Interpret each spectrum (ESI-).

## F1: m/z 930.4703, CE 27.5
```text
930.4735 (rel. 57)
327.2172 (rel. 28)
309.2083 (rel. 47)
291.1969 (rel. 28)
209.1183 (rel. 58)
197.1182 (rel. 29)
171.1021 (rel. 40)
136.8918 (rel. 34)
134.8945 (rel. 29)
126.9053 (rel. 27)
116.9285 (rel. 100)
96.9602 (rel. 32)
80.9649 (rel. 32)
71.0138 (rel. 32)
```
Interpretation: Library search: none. Formula: undetermined. Fragments with one fitting formula: 71.0138 C3H3O2-.

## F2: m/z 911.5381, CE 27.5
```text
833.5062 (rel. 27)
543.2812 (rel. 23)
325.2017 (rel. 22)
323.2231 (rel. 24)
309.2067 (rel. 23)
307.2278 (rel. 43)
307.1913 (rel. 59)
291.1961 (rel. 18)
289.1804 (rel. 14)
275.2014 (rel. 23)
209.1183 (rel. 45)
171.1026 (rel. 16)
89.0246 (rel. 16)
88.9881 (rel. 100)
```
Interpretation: Ion formula probably C48H79O16-.
Annotated peaks: m/z 88.9881 C2HO4- | m/z 89.0246 C3H5O3- | m/z 171.1026 C9H15O3- | m/z 209.1183 C12H17O3- | m/z 275.2014 C18H27O2- | m/z 307.1913 C18H27O4- | m/z 307.2278 C19H31O3- | m/z 323.2231 C19H31O4- | m/z 543.2812 C27H43O11- | m/z 833.5062 C46H73O13- (C2H6O3 lost)

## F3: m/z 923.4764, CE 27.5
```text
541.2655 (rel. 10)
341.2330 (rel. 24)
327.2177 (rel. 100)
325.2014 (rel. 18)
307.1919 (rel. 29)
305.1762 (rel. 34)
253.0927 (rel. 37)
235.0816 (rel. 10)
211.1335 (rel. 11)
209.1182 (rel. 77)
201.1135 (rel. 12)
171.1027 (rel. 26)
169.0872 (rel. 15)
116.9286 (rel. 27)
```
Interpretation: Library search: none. Formula: undetermined. Fragments with one fitting formula: 171.1027 C9H15O3-.

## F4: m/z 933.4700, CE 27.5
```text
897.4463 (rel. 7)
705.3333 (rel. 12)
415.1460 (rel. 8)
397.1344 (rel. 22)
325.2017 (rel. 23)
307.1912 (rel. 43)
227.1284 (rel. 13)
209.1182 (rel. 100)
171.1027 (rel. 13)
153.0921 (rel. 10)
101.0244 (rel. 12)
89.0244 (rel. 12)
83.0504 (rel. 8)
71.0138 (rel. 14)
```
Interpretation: C45H73O20-; most likely C45H74O20 as [M-H]-. No structure assigned.
Annotated peaks: m/z 71.0138 C3H3O2- | m/z 83.0504 C5H7O- | m/z 89.0244 C3H5O3- | m/z 101.0244 C4H5O3- | m/z 153.0921 C9H13O2- | m/z 171.1027 C9H15O3- | m/z 209.1182 C12H17O3- | m/z 415.1460 C15H27O13- | m/z 705.3333 C33H53O16-

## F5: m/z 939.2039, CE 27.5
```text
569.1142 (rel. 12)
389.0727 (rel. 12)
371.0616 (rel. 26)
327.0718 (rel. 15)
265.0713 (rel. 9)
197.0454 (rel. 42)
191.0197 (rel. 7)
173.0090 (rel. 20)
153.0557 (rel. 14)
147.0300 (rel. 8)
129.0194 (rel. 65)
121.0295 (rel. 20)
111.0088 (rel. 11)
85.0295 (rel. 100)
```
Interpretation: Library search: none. Formula: undetermined. Fragments with one fitting formula: 153.0557 C8H9O3-, 147.0300 C5H7O5-, 129.0194 C5H5O4-, 111.0088 C5H3O3-, 85.0295 C4H5O2-.

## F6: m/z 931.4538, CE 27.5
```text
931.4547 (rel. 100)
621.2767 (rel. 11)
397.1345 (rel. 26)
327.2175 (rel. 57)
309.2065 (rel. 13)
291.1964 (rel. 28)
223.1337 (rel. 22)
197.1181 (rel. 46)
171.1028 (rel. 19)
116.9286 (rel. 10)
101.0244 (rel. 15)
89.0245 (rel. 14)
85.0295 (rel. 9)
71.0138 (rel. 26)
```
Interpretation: C45H71O20-; most likely C45H72O20 as [M-H]-. No structure assigned.
Annotated peaks: m/z 71.0138 C3H3O2- | m/z 85.0295 C4H5O2- | m/z 89.0245 C3H5O3- | m/z 101.0244 C4H5O3- | m/z 171.1028 C9H15O3- | m/z 197.1181 C11H17O3- | m/z 223.1337 C13H19O3- | m/z 291.1964 C18H27O3- | m/z 327.2175 C18H31O5- | m/z 621.2767 C28H45O15- | m/z 931.4547 C45H71O20- precursor

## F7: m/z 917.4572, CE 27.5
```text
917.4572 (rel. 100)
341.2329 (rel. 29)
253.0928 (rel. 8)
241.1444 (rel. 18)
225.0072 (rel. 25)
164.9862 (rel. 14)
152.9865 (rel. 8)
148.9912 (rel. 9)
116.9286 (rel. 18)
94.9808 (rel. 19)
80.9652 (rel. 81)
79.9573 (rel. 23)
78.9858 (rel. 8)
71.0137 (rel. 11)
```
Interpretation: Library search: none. Formula: undetermined. Fragments with one fitting formula: 71.0137 C3H3O2-.

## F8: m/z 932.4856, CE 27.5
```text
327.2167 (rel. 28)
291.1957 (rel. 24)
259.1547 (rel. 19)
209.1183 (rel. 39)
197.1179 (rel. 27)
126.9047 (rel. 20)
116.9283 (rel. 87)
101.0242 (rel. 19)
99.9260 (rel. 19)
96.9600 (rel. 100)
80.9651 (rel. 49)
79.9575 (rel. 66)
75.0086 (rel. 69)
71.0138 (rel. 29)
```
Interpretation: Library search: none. Formula: undetermined. Fragments with one fitting formula: 101.0242 C4H5O3-, 75.0086 C2H3O3-, 71.0138 C3H3O2-.

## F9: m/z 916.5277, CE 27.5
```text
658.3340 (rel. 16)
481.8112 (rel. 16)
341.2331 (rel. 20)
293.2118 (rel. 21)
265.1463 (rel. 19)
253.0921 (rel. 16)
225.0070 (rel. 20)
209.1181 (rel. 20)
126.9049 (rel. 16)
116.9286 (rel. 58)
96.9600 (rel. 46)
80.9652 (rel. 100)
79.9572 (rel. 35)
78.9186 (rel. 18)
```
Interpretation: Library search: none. Formula: undetermined.

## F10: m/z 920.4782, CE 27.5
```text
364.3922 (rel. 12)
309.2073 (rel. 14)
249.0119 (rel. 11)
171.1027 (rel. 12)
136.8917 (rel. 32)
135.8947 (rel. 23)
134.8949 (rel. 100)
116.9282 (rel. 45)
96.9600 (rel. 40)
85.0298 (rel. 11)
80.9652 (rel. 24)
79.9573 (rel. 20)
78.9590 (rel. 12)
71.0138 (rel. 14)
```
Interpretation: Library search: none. Formula: undetermined. Fragments with one fitting formula: 171.1027 C9H15O3-, 85.0298 C4H5O2-, 71.0138 C3H3O2-.

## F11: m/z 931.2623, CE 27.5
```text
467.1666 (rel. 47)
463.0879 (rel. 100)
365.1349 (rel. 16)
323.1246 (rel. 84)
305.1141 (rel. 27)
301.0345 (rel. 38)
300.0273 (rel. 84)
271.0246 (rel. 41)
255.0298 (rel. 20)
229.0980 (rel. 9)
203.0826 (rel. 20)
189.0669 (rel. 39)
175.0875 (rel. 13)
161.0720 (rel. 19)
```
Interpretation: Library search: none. Formula: undetermined. Fragments with one fitting formula: 161.0720 C9H9N2O-.

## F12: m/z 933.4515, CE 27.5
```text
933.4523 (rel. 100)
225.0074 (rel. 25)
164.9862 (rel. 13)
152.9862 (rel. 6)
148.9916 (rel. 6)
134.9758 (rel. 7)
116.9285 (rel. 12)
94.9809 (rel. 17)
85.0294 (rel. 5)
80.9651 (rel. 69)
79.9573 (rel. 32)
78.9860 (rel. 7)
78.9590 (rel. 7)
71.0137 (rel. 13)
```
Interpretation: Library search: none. Formula: undetermined. Fragments with one fitting formula: 85.0294 C4H5O2-, 71.0137 C3H3O2-.

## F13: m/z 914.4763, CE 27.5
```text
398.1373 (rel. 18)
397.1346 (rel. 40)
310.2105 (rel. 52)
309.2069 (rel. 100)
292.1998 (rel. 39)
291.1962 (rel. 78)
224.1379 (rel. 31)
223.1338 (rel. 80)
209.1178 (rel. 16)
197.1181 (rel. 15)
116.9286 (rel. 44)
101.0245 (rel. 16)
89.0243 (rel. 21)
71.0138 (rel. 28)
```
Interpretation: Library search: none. Formula: undetermined. Fragments with one fitting formula: 101.0245 C4H5O3-, 89.0243 C3H5O3-, 71.0138 C3H3O2-.

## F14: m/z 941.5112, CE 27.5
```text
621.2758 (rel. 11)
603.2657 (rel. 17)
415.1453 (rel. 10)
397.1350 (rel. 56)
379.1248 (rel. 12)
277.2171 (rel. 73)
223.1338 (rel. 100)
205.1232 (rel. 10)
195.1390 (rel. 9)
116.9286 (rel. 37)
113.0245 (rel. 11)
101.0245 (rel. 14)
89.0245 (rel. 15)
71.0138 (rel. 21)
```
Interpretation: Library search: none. Formula: undetermined. Fragments with one fitting formula: 113.0245 C5H5O3-, 101.0245 C4H5O3-, 89.0245 C3H5O3-, 71.0138 C3H3O2-.

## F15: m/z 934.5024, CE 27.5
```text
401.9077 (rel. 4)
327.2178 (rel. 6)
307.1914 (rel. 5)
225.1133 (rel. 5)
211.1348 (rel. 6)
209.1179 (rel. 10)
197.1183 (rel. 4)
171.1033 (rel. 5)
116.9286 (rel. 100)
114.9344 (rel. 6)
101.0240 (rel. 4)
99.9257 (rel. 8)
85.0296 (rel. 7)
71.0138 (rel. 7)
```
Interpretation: Ion formula probably C45H76NO19-. Some main peaks are unassigned, so the spectrum may be mixed.

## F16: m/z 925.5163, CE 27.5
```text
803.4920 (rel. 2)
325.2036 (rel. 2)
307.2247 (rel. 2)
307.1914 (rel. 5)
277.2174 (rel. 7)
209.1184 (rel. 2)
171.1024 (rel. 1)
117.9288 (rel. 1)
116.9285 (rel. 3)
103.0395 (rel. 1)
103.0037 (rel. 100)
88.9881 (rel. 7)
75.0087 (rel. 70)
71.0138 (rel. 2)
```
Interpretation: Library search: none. Formula: undetermined. Fragments with one fitting formula: 103.0037 C3H3O4-, 75.0087 C2H3O3-.

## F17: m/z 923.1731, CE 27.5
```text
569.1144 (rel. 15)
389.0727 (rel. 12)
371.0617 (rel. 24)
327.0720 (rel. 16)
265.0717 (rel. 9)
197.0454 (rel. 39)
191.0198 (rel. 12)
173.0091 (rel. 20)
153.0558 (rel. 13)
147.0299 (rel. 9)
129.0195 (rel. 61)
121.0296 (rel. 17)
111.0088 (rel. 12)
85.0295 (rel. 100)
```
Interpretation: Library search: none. Formula: undetermined. Fragments with one fitting formula: 153.0558 C8H9O3-, 129.0195 C5H5O4-, 111.0088 C5H3O3-, 85.0295 C4H5O2-.

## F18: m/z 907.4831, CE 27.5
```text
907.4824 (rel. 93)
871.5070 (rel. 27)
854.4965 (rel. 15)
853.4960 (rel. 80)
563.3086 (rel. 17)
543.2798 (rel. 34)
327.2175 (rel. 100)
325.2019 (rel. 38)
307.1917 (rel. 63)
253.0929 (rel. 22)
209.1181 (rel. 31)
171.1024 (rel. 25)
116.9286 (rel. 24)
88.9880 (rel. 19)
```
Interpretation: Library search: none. Formula: undetermined. Losses from the precursor: HCl to 871.5070.

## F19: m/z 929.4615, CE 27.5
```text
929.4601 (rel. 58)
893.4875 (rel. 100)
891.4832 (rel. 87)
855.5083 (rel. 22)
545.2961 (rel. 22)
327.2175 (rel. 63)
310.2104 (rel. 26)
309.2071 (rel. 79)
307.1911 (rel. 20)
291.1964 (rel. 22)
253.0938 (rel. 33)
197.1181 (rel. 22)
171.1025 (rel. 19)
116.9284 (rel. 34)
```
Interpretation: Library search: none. Formula: undetermined. Losses from the precursor: HCl to 893.4875.

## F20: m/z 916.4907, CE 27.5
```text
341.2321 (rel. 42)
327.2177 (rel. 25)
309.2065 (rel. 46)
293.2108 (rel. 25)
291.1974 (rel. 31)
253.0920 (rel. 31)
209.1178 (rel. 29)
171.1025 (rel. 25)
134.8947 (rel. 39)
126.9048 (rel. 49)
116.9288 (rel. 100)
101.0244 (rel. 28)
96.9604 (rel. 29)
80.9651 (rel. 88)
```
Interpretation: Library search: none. Formula: undetermined. Fragments with one fitting formula: 101.0244 C4H5O3-.

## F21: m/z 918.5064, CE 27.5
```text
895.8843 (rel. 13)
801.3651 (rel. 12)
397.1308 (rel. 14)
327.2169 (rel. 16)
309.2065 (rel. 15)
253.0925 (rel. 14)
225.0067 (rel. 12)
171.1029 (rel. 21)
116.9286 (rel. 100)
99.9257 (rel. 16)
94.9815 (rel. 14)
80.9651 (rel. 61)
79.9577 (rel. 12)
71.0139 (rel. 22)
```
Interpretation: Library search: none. Formula: undetermined. Fragments with one fitting formula: 171.1029 C9H15O3-, 71.0139 C3H3O2-.

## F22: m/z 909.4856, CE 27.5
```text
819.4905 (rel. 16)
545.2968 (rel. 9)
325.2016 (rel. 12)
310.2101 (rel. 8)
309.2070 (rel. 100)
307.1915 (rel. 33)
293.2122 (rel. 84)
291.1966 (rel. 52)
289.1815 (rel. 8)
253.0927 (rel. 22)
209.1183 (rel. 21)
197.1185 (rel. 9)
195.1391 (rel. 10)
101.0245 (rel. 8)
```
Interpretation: Ion formula probably C47H73O17-.
Annotated peaks: m/z 101.0245 C4H5O3- | m/z 195.1391 C12H19O2- | m/z 197.1185 C11H17O3- | m/z 209.1183 C12H17O3- | m/z 253.0927 C9H17O8- | m/z 289.1815 C18H25O3- | m/z 291.1966 C18H27O3- | m/z 293.2122 C18H29O3- | m/z 307.1915 C18H27O4- | m/z 309.2070 C18H29O4- | m/z 545.2968 C27H45O11- | m/z 819.4905 C45H71O13- (C2H2O4 lost)

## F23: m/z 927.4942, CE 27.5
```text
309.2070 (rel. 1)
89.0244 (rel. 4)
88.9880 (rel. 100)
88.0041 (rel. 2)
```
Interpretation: Ion formula probably C47H75O18-.
Annotated peaks: m/z 88.9880 C2HO4- | m/z 89.0244 C3H5O3-

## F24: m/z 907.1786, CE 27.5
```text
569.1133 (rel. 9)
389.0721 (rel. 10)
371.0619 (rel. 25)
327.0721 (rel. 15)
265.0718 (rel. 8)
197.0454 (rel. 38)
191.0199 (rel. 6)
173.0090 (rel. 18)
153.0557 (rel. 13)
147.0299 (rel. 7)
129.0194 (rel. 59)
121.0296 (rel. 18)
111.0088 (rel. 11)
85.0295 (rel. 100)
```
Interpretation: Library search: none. Formula: undetermined. Fragments with one fitting formula: 153.0557 C8H9O3-, 129.0194 C5H5O4-, 111.0088 C5H3O3-, 85.0295 C4H5O2-.

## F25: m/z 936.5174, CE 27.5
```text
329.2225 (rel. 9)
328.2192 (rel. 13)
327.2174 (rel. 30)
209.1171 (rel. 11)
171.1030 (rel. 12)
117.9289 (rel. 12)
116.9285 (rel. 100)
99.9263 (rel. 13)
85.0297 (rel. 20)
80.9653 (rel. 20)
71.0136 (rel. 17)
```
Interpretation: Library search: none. Formula: undetermined. Fragments with one fitting formula: 171.1030 C9H15O3-, 85.0297 C4H5O2-, 71.0136 C3H3O2-.

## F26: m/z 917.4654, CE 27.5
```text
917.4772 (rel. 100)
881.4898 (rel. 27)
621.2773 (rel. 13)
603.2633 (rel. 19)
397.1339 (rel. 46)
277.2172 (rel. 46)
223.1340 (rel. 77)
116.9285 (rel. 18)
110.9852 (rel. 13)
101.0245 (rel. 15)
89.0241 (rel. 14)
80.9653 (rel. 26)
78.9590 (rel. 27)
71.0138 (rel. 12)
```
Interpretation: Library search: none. Formula: undetermined. Losses from the precursor: HCl to 881.4898. Fragments with one fitting formula: 101.0245 C4H5O3-, 89.0241 C3H5O3-, 71.0138 C3H3O2-.

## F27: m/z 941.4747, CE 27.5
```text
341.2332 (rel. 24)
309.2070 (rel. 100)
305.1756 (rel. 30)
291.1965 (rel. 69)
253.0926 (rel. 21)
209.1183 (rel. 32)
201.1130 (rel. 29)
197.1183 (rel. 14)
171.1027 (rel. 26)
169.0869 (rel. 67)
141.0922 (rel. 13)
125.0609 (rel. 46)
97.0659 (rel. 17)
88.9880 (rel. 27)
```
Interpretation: Ion formula probably C47H73O19-.
Annotated peaks: m/z 88.9880 C2HO4- | m/z 97.0659 C6H9O- | m/z 125.0609 C7H9O2- | m/z 141.0922 C8H13O2- | m/z 169.0869 C9H13O3- | m/z 171.1027 C9H15O3- | m/z 197.1183 C11H17O3- | m/z 201.1130 C10H17O4- | m/z 209.1183 C12H17O3- | m/z 253.0926 C9H17O8- | m/z 291.1965 C18H27O3- | m/z 305.1756 C18H25O4- | m/z 309.2070 C18H29O4- | m/z 341.2332 C19H33O5-

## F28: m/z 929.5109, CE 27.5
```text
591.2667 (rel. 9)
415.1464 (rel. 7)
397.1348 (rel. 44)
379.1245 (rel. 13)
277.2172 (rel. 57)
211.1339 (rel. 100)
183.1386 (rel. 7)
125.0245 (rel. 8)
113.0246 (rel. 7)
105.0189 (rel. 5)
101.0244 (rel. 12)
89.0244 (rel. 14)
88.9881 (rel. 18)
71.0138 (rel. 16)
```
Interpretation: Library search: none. Formula: undetermined. Fragments with one fitting formula: 125.0245 C6H5O3-, 113.0246 C5H5O3-, 101.0244 C4H5O3-, 89.0244 C3H5O3-, 71.0138 C3H3O2-.

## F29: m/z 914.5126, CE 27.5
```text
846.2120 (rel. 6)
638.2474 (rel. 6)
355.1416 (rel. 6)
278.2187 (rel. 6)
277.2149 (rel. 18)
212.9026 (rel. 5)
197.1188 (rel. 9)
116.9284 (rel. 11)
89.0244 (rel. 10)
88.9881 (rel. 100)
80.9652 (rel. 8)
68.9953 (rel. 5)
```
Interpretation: Ion formula probably C46H76NO17-.
Annotated peaks: m/z 88.9881 C2HO4- | m/z 89.0244 C3H5O3- | m/z 197.1188 C11H17O3- | m/z 355.1416 C17H23O8-

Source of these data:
Organism listed for the study: Begonia cucullata
Instrument: Q Exactive
Dataset: Reference metabolome of Begonia cucullata, several tissues, redundant spectra removed
